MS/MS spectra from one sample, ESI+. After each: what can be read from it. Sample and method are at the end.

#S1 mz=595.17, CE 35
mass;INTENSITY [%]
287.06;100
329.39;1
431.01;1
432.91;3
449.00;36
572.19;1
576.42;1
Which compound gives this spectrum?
Tentatively Cyanidin-3-O-rutinoside, CC1OC(OCC2OC(Oc3cc4c(O)cc(O)cc4[o+]c3-c3ccc(O)c(O)c3)C(O)C(O)C2O)C(O)C(O)C1O or a related isomer (C27H31O15, [M]+). Likely class: Flavonoids. Eluted at 2601 s.
Chance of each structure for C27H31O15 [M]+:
- Cyanidin-3-O-rutinoside, CC1OC(OCC2OC(Oc3cc4c(O)cc(O)cc4[o+]c3-c3ccc(O)c(O)c3)C(O)C(O)C2O)C(O)C(O)C1O 0.56
- other 0.44

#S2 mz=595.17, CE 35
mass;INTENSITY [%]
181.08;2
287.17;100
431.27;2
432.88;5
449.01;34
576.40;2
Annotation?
Ion formula probably C27H31O15+. This scan alone may not settle the call. Eluted at 2603 s.

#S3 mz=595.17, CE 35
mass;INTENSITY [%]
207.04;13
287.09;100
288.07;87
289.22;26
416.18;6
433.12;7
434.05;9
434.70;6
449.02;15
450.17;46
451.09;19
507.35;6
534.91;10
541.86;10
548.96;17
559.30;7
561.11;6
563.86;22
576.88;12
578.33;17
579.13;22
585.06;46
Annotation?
Tentatively Cyanidin-3-O-rutinoside, CC1OC(OCC2OC(Oc3cc4c(O)cc(O)cc4[o+]c3-c3ccc(O)c(O)c3)C(O)C(O)C2O)C(O)C(O)C1O or a related isomer (C27H31O15, [M]+). Likely class: Flavonoids. This scan alone may not settle the call. Eluted at 2604 s.
Chance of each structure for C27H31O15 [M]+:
- Cyanidin-3-O-rutinoside, CC1OC(OCC2OC(Oc3cc4c(O)cc(O)cc4[o+]c3-c3ccc(O)c(O)c3)C(O)C(O)C2O)C(O)C(O)C1O 0.52
- other 0.48

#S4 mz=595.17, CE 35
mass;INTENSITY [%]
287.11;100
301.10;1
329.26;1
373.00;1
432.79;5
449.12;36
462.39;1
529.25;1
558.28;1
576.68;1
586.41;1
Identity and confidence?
Tentatively Cyanidin-3-O-rutinoside, CC1OC(OCC2OC(Oc3cc4c(O)cc(O)cc4[o+]c3-c3ccc(O)c(O)c3)C(O)C(O)C2O)C(O)C(O)C1O or a related isomer (C27H31O15, [M]+). This scan alone may not settle the call. Eluted at 2605 s.
Chance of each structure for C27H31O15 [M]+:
- Cyanidin-3-O-rutinoside, CC1OC(OCC2OC(Oc3cc4c(O)cc(O)cc4[o+]c3-c3ccc(O)c(O)c3)C(O)C(O)C2O)C(O)C(O)C1O 0.52
- other 0.48

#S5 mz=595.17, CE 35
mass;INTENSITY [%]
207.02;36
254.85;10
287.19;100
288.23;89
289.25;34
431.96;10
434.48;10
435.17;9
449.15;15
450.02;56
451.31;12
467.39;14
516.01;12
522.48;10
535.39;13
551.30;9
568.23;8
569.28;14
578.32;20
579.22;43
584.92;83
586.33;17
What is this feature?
Ion formula probably C27H31O15+. This scan alone may not settle the call. Eluted at 2606 s.

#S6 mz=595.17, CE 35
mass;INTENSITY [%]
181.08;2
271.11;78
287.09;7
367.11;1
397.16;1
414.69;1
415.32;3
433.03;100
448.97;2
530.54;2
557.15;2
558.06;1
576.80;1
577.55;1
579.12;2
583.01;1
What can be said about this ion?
Ion formula probably C27H31O15+. This scan alone may not settle the call. Eluted at 2669 s.

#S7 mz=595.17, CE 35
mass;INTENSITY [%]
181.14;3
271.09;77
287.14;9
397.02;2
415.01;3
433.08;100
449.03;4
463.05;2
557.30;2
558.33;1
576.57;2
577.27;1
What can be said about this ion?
Tentatively Cyanidin-3-O-rutinoside, CC1OC(OCC2OC(Oc3cc4c(O)cc(O)cc4[o+]c3-c3ccc(O)c(O)c3)C(O)C(O)C2O)C(O)C(O)C1O or a related isomer (C27H31O15, [M]+). Likely class: Flavonoids. This scan alone may not settle the call. Eluted at 2671 s.
Chance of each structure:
- Cyanidin-3-O-rutinoside, CC1OC(OCC2OC(Oc3cc4c(O)cc(O)cc4[o+]c3-c3ccc(O)c(O)c3)C(O)C(O)C2O)C(O)C(O)C1O as [M]+ 0.36
- kaempferol-3-O-rutinoside, CC1OC(OCC2OC(Oc3c(-c4ccc(O)cc4)oc4cc(O)cc(O)c4c3=O)C(O)C(O)C2O)C(O)C(O)C1O as [M+H]+ 0.03
- other 0.61

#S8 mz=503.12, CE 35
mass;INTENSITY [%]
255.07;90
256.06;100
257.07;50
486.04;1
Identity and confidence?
Ion formula probably C24H23O12+. Eluted at 2690 s.
Chance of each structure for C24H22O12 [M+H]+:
- Malonyldaidzin, O=C(O)CC(=O)OCC1OC(Oc2ccc3c(=O)c(-c4ccc(O)cc4)coc3c2)C(O)C(O)C1O 0.28
- O=C(O)CC(=O)OC1C(Oc2ccc3c(=O)c(-c4ccc(O)cc4)coc3c2)OC(CO)C(O)C1O 0.04
- O=C(O)CC(=O)OCC1OC(Oc2cc(O)c3c(=O)c(-c4ccccc4)coc3c2)C(O)C(O)C1O 0.03
- other 0.65

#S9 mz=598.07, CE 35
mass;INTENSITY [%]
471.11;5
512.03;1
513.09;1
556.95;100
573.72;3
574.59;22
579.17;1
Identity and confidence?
Likely inorganic or metal-containing ion. Eluted at 2728 s.

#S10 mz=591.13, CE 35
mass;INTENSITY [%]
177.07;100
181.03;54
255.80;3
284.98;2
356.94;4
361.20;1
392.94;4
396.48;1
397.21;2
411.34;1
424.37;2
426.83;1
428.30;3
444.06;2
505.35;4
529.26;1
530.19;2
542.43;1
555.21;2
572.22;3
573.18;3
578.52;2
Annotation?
Ion formula probably C31H26Cl2FN4O3+. Eluted at 2855 s.
Chance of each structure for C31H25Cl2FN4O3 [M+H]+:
- Brigimadlin, Cc1c(C(=O)O)ccc2c3n(nc12)C1C(C3)N(CC2CC2)C2(C(=O)Nc3cc(Cl)ccc32)C1c1cccc(Cl)c1F 0.39
- other 0.61

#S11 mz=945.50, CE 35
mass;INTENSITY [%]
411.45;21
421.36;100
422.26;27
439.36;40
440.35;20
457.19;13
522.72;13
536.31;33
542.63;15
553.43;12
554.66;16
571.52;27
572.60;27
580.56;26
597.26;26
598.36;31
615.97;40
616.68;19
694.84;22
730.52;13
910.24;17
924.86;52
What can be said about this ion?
Ion formula probably C47H77O19+. Eluted at 3094 s.

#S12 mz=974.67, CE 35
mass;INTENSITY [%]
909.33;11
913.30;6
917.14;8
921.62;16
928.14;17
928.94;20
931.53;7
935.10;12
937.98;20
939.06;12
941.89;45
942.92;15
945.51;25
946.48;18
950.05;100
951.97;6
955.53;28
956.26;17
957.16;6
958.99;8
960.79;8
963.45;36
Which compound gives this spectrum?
Likely multiply charged ion. Another ion of the same compound would help confirm this. The spectrum may be mixed. Eluted at 3136 s.

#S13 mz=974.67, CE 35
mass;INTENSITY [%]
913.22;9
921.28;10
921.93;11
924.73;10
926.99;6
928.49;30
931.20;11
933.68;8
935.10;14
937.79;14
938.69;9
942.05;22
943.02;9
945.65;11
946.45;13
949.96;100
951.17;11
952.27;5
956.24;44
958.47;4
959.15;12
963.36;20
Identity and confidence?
Likely multiply charged ion. Another ion of the same compound would help confirm this. The spectrum may be mixed. Eluted at 3137 s.

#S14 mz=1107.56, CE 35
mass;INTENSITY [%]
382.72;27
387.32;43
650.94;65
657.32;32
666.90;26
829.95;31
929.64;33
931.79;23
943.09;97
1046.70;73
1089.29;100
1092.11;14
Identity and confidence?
Ion formula probably C53H87O24+. This scan alone may not settle the call. Eluted at 3308 s.

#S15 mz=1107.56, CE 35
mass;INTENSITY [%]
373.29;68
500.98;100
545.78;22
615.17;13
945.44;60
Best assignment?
Tentatively Soyasaponin A2, CC1(C)CC2C3=CCC4C5(C)CCC(OC6OC(C(=O)O)C(O)C(O)C6OC6OC(CO)C(O)C(O)C6O)C(C)(CO)C5CCC4(C)C3(C)CCC2(C)C(OC2OCC(O)C(OC3OC(CO)C(O)C(O)C3O)C2O)C1O or a related isomer (C53H86O24, [M+H]+). This scan alone may not settle the call. Eluted at 3312 s.
Chance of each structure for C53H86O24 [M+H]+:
- Soyasaponin A2, CC1(C)CC2C3=CCC4C5(C)CCC(OC6OC(C(=O)O)C(O)C(O)C6OC6OC(CO)C(O)C(O)C6O)C(C)(CO)C5CCC4(C)C3(C)CCC2(C)C(OC2OCC(O)C(OC3OC(CO)C(O)C(O)C3O)C2O)C1O 0.55
- CC1(C)CC2C3=CCC4C5(C)CCC(OC6OC(C(=O)O)C(O)C(O)C6OC6OC(CO)C(O)C(O)C6O)C(C)(CO)C5CCC4(C)C3(C)CCC2(C)C(OC2OCC(O)C(O)C2OC2OC(CO)C(O)C(O)C2O)C1O 0.03
- other 0.42

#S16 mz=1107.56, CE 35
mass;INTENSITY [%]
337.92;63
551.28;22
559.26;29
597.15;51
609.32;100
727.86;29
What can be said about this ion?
Tentatively Soyasaponin A2, CC1(C)CC2C3=CCC4C5(C)CCC(OC6OC(C(=O)O)C(O)C(O)C6OC6OC(CO)C(O)C(O)C6O)C(C)(CO)C5CCC4(C)C3(C)CCC2(C)C(OC2OCC(O)C(OC3OC(CO)C(O)C(O)C3O)C2O)C1O or a related isomer (C53H86O24, [M+H]+). This scan alone may not settle the call. Eluted at 3313 s.
Chance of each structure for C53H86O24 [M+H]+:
- Soyasaponin A2, CC1(C)CC2C3=CCC4C5(C)CCC(OC6OC(C(=O)O)C(O)C(O)C6OC6OC(CO)C(O)C(O)C6O)C(C)(CO)C5CCC4(C)C3(C)CCC2(C)C(OC2OCC(O)C(OC3OC(CO)C(O)C(O)C3O)C2O)C1O 0.55
- CC1(C)CC2C3=CCC4C5(C)CCC(OC6OC(C(=O)O)C(O)C(O)C6OC6OC(CO)C(O)C(O)C6O)C(C)(CO)C5CCC4(C)C3(C)CCC2(C)C(OC2OCC(O)C(O)C2OC2OC(CO)C(O)C(O)C2O)C1O 0.03
- other 0.42

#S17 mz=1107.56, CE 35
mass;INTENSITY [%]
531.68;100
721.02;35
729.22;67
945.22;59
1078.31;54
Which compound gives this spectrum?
Ion formula probably C53H87O24+. This scan alone may not settle the call. Eluted at 3314 s.

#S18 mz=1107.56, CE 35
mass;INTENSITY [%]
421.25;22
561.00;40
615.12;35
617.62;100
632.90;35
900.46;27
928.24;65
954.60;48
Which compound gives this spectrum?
Tentatively Soyasaponin A2, CC1(C)CC2C3=CCC4C5(C)CCC(OC6OC(C(=O)O)C(O)C(O)C6OC6OC(CO)C(O)C(O)C6O)C(C)(CO)C5CCC4(C)C3(C)CCC2(C)C(OC2OCC(O)C(OC3OC(CO)C(O)C(O)C3O)C2O)C1O or a related isomer (C53H86O24, [M+H]+). This scan alone may not settle the call. Eluted at 3316 s.
Chance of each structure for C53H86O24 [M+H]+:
- Soyasaponin A2, CC1(C)CC2C3=CCC4C5(C)CCC(OC6OC(C(=O)O)C(O)C(O)C6OC6OC(CO)C(O)C(O)C6O)C(C)(CO)C5CCC4(C)C3(C)CCC2(C)C(OC2OCC(O)C(OC3OC(CO)C(O)C(O)C3O)C2O)C1O 0.55
- CC1(C)CC2C3=CCC4C5(C)CCC(OC6OC(C(=O)O)C(O)C(O)C6OC6OC(CO)C(O)C(O)C6O)C(C)(CO)C5CCC4(C)C3(C)CCC2(C)C(OC2OCC(O)C(O)C2OC2OC(CO)C(O)C(O)C2O)C1O 0.03
- other 0.42

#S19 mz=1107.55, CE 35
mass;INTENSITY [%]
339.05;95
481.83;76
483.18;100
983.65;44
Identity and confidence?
Tentatively Soyasaponin A2, CC1(C)CC2C3=CCC4C5(C)CCC(OC6OC(C(=O)O)C(O)C(O)C6OC6OC(CO)C(O)C(O)C6O)C(C)(CO)C5CCC4(C)C3(C)CCC2(C)C(OC2OCC(O)C(OC3OC(CO)C(O)C(O)C3O)C2O)C1O or a related isomer (C53H86O24, [M+H]+). This scan alone may not settle the call. Eluted at 3323 s.
Chance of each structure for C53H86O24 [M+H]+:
- Soyasaponin A2, CC1(C)CC2C3=CCC4C5(C)CCC(OC6OC(C(=O)O)C(O)C(O)C6OC6OC(CO)C(O)C(O)C6O)C(C)(CO)C5CCC4(C)C3(C)CCC2(C)C(OC2OCC(O)C(OC3OC(CO)C(O)C(O)C3O)C2O)C1O 0.55
- CC1(C)CC2C3=CCC4C5(C)CCC(OC6OC(C(=O)O)C(O)C(O)C6OC6OC(CO)C(O)C(O)C6O)C(C)(CO)C5CCC4(C)C3(C)CCC2(C)C(OC2OCC(O)C(O)C2OC2OC(CO)C(O)C(O)C2O)C1O 0.03
- other 0.42

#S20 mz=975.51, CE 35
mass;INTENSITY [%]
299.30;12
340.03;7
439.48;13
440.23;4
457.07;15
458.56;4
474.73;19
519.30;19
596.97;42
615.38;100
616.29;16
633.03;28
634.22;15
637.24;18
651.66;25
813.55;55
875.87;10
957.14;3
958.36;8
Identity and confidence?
Ion formula probably C48H79O20+. Eluted at 3377 s.

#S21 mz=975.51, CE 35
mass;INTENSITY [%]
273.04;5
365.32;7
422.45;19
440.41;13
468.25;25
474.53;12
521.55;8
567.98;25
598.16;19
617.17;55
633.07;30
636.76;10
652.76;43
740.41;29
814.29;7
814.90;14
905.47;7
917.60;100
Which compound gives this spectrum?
Ion formula probably C48H79O20+. Eluted at 3437 s.

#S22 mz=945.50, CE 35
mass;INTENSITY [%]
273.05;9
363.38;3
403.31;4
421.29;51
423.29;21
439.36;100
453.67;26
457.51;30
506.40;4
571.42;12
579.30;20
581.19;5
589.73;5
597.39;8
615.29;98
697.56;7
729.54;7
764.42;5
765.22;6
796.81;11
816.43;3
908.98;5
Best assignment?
Ion formula probably C47H77O19+. Eluted at 3461 s.
Chance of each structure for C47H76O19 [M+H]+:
- Kudzusaponin SA2, CC1(C)CC2C3=CCC4C5(C)CCC(OC6OC(C(=O)O)C(O)C(O)C6OC6OC(CO)C(O)C(O)C6O)C(C)(CO)C5CCC4(C)C3(C)CCC2(C)C(OC2OCC(O)C(O)C2O)C1O 0.46
- other 0.54

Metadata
Listed for the study as a whole: food metagenome, blank sample
MS platform: LTQ-FT (Thermo Fisher Scientific)
Sample metadata: organism: food metagenome; food: Tofu
Project: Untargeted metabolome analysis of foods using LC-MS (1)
